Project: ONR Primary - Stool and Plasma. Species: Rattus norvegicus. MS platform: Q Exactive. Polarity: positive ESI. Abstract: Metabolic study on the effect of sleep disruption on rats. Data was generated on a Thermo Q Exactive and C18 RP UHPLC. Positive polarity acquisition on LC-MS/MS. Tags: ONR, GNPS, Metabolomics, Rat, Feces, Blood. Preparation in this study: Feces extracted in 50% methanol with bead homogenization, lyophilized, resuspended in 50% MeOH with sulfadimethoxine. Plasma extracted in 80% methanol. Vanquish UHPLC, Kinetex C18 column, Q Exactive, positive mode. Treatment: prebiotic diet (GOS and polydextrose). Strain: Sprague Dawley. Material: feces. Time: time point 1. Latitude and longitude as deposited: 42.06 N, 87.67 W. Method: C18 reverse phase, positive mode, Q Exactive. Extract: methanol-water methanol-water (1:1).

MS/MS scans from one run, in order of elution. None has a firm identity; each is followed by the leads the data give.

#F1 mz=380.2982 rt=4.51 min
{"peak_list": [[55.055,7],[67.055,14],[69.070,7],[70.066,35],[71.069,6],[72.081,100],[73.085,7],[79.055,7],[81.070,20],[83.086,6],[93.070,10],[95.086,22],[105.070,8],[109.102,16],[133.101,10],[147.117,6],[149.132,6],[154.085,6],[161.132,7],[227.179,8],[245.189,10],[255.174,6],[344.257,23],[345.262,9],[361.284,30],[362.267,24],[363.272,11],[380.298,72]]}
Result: Low-mass fragments fit 161.132 C12H17+, 149.132 C11H17+, 147.117 C11H15+, 133.101 C10H13+, 109.102 C8H13+, 105.070 C8H9+, 95.086 C7H11+, 93.070 C7H9+, 83.086 C6H11+, 81.070 C6H9+, 79.055 C6H7+, 72.081 C4H10N+, 70.066 C4H8N+, 69.070 C5H9+, 67.055 C5H7+. Possible markers: 70.066 (proline immonium).

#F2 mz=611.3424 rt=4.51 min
{"peak_list": [[108.081,14,"C7H10N+"],[126.091,5,"C7H12NO+"],[150.091,37,"C9H12NO+"],[168.102,100,"C9H14NO2+"],[169.106,4],[233.164,3],[275.175,20],[293.185,54,"C16H25N2O3+"],[294.189,4]]}
Result: Best ion formula, uncertain: C33H47N4O7+. Likely class: Tetrapyrroles and derivatives. A better scan would help confirm this.

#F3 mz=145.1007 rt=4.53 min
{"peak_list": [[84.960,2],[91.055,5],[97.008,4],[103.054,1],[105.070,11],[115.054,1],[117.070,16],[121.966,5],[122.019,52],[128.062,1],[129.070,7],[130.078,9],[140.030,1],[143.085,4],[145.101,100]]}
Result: Composition C11H13+; not identified further.

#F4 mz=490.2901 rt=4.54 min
{"peak_list": [[69.071,4],[70.066,5,"C4H8N+"],[86.097,100,"C5H12N+"],[87.100,3],[116.071,28,"C5H10NO2+"],[229.154,8,"C11H21N2O3+"],[234.149,36,"C14H20NO2+"],[235.152,2],[262.144,16,"C15H20NO3+"],[375.228,2]]}
Result: Best ion formula, uncertain: C26H40N3O6+. Likely class: Carboxylic acids and derivatives.

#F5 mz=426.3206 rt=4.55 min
{"peak_list": [[81.070,8,"C6H9+"],[95.086,8,"C7H11+"],[105.070,5,"C8H9+"],[107.086,8,"C8H11+"],[109.101,8,"C8H13+"],[119.086,6,"C9H11+"],[121.101,9,"C9H13+"],[133.101,10,"C10H13+"],[135.117,8,"C10H15+"],[145.101,10,"C11H13+"],[147.116,11,"C11H15+"],[149.133,6,"C11H17+"],[159.117,25,"C12H15+"],[161.132,12,"C12H17+"],[165.128,4,"C11H17O+"],[173.132,10,"C13H17+"],[185.132,5,"C14H17+"],[193.122,5,"C12H17O2+"],[195.138,6,"C12H19O2+"],[199.148,7,"C15H19+"],[201.164,5,"C15H21+"],[213.164,7,"C16H21+"],[319.241,7],[337.252,37,"C24H33O+ (loss of H11NO4)"],[338.254,5],[355.263,100,"C24H35O2+ (loss of H9NO3)"],[356.268,15],[373.273,32]]}
Result: [M+NH4]+ of C24H40O5, probably Muricholic acid, CC(CCC(=O)O)C1CCC2C3C(O)C(O)C4CC(O)CCC4(C)C3CCC12C. Likely class: Steroids and steroid derivatives.
Candidates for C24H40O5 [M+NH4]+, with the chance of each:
Muricholic acid, CC(CCC(=O)O)C1CCC2C3C(O)C(O)C4CC(O)CCC4(C)C3CCC12C 73%
CC(CCC(=O)O)C1CCC2C3C(O)CC4CC(O)CCC4(C)C3C(O)CC12C 5%
not listed 22%

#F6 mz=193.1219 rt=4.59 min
{"peak_list": [[55.055,2],[58.066,5],[91.055,5,"C7H7+"],[93.070,3],[105.070,18,"C8H9+ (loss of C4H8O2)"],[107.086,2],[119.086,100,"C9H11+ (loss of C3H6O2)"],[120.089,4],[133.065,3],[133.101,15,"C10H13+ (loss of C2H4O2)"],[135.044,14,"C8H7O2+ (loss of C4H10)"],[137.096,4],[147.117,80,"C11H15+ (loss of CH2O2)"],[148.121,4],[152.107,10],[161.060,3],[175.112,6,"C12H15O+ (loss of H2O)"],[180.102,7],[193.122,24,"precursor"]]}
Result: C12H17O2+; most likely C12H16O2 as [M+H]+. No structure assigned.

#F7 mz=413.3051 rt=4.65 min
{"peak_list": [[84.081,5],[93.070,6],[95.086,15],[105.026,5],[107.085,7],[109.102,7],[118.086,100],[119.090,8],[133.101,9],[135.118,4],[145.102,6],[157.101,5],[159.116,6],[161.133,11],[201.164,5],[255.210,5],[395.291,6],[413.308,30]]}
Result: Composition C27H41O3+; not identified further. A better scan would help confirm this. Some main peaks are unassigned, so the spectrum may be mixed.

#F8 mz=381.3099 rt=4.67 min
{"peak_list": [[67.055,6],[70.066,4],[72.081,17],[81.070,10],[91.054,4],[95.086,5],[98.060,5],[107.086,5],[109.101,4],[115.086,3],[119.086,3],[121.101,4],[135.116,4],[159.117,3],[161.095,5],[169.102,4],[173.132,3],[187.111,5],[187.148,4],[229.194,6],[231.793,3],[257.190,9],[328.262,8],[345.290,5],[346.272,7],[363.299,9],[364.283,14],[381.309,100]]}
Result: Mass differences fit 2 H2O to 345.290. Low-mass fragments fit 173.132 C13H17+, 169.102 C13H13+, 159.117 C12H15+, 121.101 C9H13+, 119.086 C9H11+, 115.086 C5H11N2O+, 109.101 C8H13+, 107.086 C8H11+, 98.060 C5H8NO+, 95.086 C7H11+, 91.054 C7H7+, 81.070 C6H9+, 70.066 C4H8N+, 67.055 C5H7+. Possible markers: 91.054 (benzyl or tropylium), 70.066 (proline immonium).

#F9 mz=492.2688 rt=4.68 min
{"peak_list": [[56.050,4,"C3H6N+"],[58.066,17,"C3H8N+"],[86.097,26,"C5H12N+"],[91.055,7,"C7H7+"],[112.113,5,"C7H14N+"],[116.070,3],[130.065,3],[132.102,6,"C6H14NO2+"],[141.139,3],[158.117,11,"C8H16NO2+"],[169.133,10,"C9H17N2O+"],[172.097,3],[174.091,20,"C11H12NO+"],[202.086,4,"C12H12NO2+"],[215.139,5,"C10H19N2O3+"],[235.152,3],[243.149,16,"C15H19N2O+"],[259.180,9,"C16H23N2O+"],[269.164,3],[287.175,20,"C17H23N2O2+"],[289.154,16],[315.169,4],[333.180,100,"C18H25N2O4+"],[334.184,8],[361.177,3],[447.239,3],[465.251,6],[492.271,5,"precursor"]]}
Result: Best ion formula, uncertain: C25H38N3O7+.

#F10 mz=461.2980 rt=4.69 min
{"peak_list": [[69.071,23,"C5H9+"],[84.081,94,"C5H10N+"],[86.097,6,"C5H12N+"],[95.086,6,"C7H11+"],[100.112,5,"C6H14N+"],[120.081,4,"C8H10N+"],[128.071,12,"C6H10NO2+"],[130.086,50,"C6H12NO2+"],[133.065,13,"C9H9O+"],[166.159,6,"C11H20N+"],[183.186,5,"C11H23N2+"],[208.096,15],[255.170,8,"C13H23N2O3+"],[274.143,84,"C16H20NO3+"],[275.147,8],[291.170,6,"C16H23N2O3+"],[319.165,6,"C17H23N2O4+"],[337.175,100,"C17H25N2O5+"],[338.179,8],[342.207,5,"C21H28NO3+"],[375.227,22,"C21H31N2O4+ (loss of C5H10O)"],[376.230,5],[391.224,4,"C21H31N2O5+ (loss of C5H10)"],[393.238,61,"C21H33N2O5+ (loss of C5H8)"],[405.238,16,"C22H33N2O5+ (loss of C4H8)"],[433.307,6,"C25H41N2O4+ (loss of CO)"],[443.290,8,"C26H39N2O4+ (loss of H2O)"],[461.298,22,"precursor"]]}
Result: C26H41N2O5+; most likely C26H40N2O5 as [M+H]+. No structure assigned.

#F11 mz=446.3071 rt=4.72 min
{"peak_list": [[67.055,4,"C5H7+"],[75.027,100,"C3H7S+"],[81.070,9,"C6H9+"],[84.081,6,"C5H10N+"],[84.941,5],[92.053,31,"C3H10NS+"],[93.070,5,"C7H9+"],[95.086,7,"C7H11+"],[96.973,5],[107.086,9,"C8H11+"],[109.102,6,"C8H13+"],[112.097,5],[133.101,6,"C10H13+"],[135.117,9,"C10H15+"],[145.101,9,"C11H13+"],[147.118,8,"C11H15+"],[159.117,10,"C12H15+"],[175.147,6,"C13H19+"],[177.128,5,"C12H17O+"],[199.147,8,"C15H19+"],[211.919,7],[293.227,6,"C22H29+"],[319.243,5,"C24H31+"],[337.252,20,"C24H33O+"],[370.406,6],[404.270,6],[428.302,11],[446.308,23,"precursor"]]}
Result: Best ion formula, uncertain: C27H44NO2S+.
Candidates, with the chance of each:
CSCCNC(=O)CCC(C)C1CCC2C3C(O)C(O)C4CC(O)CCC4(C)C3CCC12C as [M+H-2H2O]+ 17%
CSCCNC(=O)CCC(C)C1CCC2C3C(O)CC4CC(=O)CCC4(C)C3CCC12C as [M+H-H2O]+ (in silico) 6%
not listed 77%

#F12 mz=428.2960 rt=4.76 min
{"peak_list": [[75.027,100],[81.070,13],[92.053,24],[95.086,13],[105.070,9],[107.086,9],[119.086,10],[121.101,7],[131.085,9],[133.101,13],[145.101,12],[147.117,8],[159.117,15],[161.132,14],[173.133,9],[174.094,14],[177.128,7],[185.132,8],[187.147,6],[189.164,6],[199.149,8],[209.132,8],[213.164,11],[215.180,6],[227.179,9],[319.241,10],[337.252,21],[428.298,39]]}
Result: Low-mass fragments fit 173.133 C13H17+, 161.132 C12H17+, 159.117 C12H15+, 147.117 C11H15+, 145.101 C11H13+, 133.101 C10H13+, 131.085 C10H11+, 121.101 C9H13+, 119.086 C9H11+, 107.086 C8H11+, 105.070 C8H9+, 95.086 C7H11+, 81.070 C6H9+.

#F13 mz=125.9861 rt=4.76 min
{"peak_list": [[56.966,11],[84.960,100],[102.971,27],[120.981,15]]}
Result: Probably not a sample metabolite as such: calcium adduct ion, CaC3H4NO2+.

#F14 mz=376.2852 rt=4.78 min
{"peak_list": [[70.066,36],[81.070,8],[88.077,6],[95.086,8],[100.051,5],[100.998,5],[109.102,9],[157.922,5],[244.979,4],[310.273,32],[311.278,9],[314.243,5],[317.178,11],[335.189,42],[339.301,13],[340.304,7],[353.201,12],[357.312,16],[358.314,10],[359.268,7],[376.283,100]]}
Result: Best ion formula, uncertain: C23H38NO3+. A better scan would help confirm this.

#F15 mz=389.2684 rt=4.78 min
{"peak_list": [[81.070,34,"C6H9+"],[85.029,16,"C4H5O2+"],[93.070,20,"C7H9+"],[95.086,33,"C7H11+"],[97.065,21,"C6H9O+"],[105.070,21,"C8H9+"],[107.086,27,"C8H11+"],[109.101,26,"C8H13+"],[119.086,17,"C9H11+"],[121.101,21,"C9H13+"],[131.086,20,"C10H11+"],[133.101,18,"C10H13+"],[135.117,20,"C10H15+"],[143.085,16,"C11H11+"],[145.101,26,"C11H13+"],[147.117,30,"C11H15+"],[157.101,28,"C12H13+"],[159.116,40,"C12H15+"],[161.132,15,"C12H17+"],[163.112,15,"C11H15O+"],[175.112,15,"C12H15O+"],[177.127,18,"C12H17O+"],[185.132,15,"C14H17+"],[335.237,49,"C24H31O+ (loss of 3 H2O)"],[353.247,100,"C24H33O2+ (loss of 2 H2O)"],[354.252,15],[371.258,36,"C24H35O3+ (loss of H2O)"],[389.268,18,"precursor"]]}
Result: Likely CC(CCC(=O)O)C1CCC2C3C(O)C(O)C4CC(O)CCC4(C)C3CC(O)C12C or a close isomer (C24H40O6, [M+H-2H2O]+). Likely class: Steroids and steroid derivatives.
Candidates, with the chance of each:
3beta,7alpha,12alpha-Trihydroxychol-5-en-24-oic Acid, CC(CCC(=O)O)C1CCC2C3C(O)C=C4CC(O)CCC4(C)C3CC(O)C12C as [M+H-H2O]+ 11%
CC(CCC(=O)O)C1CCC2C3C(O)C(O)C4CC(O)CCC4(C)C3CC(O)C12C as [M+H-2H2O]+ 5%
CC(CCC(=O)O)C1CCC2C3C(=O)C(O)C4CC(O)CCC4(C)C3CCC12C as [M+H-H2O]+ 4%
not listed 80%

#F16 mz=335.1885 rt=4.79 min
{"peak_list": [[56.965,6],[171.116,6,"C13H15+"],[317.178,30,"C19H26ClN2+ (loss of H2O)"],[327.797,6],[335.188,100,"precursor"]]}
Result: Best ion formula, uncertain: C19H28ClN2O+. A better scan would help confirm this.

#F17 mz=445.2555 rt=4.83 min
{"peak_list": [[52.078,2],[75.027,9],[96.089,3],[106.062,3],[107.086,3],[121.102,4],[147.117,4],[149.132,3],[161.133,4,"C12H17+"],[168.053,3],[183.045,3],[255.978,3],[333.142,4],[389.205,3],[427.245,100,"C24H36NaO5+ (loss of H2O)"],[428.250,14],[445.256,40,"precursor"]]}
Result: C24H38NaO6+; most likely C24H38O6 as [M+Na]+. No structure assigned. Likely class: Steroids and steroid derivatives. A better scan would help confirm this.

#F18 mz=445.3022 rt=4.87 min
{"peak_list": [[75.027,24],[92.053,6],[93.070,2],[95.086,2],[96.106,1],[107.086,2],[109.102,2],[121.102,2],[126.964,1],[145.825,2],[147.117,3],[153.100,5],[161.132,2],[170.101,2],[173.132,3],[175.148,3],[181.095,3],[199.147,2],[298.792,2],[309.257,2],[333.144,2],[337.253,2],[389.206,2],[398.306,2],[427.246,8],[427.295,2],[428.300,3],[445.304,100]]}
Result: Low-mass fragments fit 147.117 C11H15+, 121.102 C9H13+, 109.102 C8H13+, 107.086 C8H11+, 95.086 C7H11+, 93.070 C7H9+.

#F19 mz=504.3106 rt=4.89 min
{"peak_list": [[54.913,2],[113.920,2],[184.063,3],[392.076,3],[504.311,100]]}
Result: Composition C27H47NNaO4S+; not identified further. This ion alone may not settle the call.
